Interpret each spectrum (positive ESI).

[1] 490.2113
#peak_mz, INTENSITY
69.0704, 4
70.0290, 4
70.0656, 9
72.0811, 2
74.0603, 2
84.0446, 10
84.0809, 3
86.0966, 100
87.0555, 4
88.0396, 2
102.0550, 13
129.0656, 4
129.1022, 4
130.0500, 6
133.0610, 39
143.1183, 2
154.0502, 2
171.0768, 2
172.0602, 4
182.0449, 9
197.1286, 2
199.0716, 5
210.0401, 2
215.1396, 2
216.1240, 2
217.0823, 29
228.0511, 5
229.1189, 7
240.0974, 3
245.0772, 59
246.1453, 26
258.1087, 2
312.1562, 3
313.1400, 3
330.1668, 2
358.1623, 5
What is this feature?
Likely magnesium adduct ion: MgC18H34N4O10+. (p = 0.54). Eluted at 68 s.

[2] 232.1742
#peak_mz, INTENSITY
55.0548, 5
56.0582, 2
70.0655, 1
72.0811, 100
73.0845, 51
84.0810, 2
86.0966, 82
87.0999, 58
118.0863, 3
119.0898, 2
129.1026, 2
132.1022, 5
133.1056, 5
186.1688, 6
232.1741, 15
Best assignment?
By mass alone: 86.0966 C5H12N+, 72.0811 C4H10N+. No formula scored well. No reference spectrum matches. Eluted at 68 s.

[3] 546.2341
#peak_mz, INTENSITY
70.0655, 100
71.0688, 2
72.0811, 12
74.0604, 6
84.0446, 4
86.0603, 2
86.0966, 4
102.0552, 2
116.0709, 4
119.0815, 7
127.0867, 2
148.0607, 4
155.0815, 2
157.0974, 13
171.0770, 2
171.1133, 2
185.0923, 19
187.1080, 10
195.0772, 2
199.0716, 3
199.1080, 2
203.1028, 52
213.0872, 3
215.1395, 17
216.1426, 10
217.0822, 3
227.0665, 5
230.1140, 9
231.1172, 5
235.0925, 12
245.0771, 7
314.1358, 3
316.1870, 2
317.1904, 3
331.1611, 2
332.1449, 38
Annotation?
By mass alone: 157.0974 C7H13N2O2+, 119.0815 C4H11N2O2+, 74.0604 C3H8NO+, 72.0811 C4H10N+, 70.0655 C4H8N+. No formula scored well. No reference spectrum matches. Eluted at 71 s.

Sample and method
MS platform: Q Exactive
Study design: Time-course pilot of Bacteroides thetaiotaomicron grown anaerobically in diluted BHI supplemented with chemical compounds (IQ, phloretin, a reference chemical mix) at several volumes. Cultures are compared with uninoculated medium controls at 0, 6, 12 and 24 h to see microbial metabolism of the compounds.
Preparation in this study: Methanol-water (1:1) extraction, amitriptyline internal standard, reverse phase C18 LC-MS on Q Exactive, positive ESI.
Sample metadata: time: 0 h; medium: diluted BHI; setting: anaerobic; treatment: IQ; extract: methanol-water (1:1); method: C18 reverse phase, positive ESI, Q Exactive; run type: medium control
Project: Bacteroides thetaiotaomicron
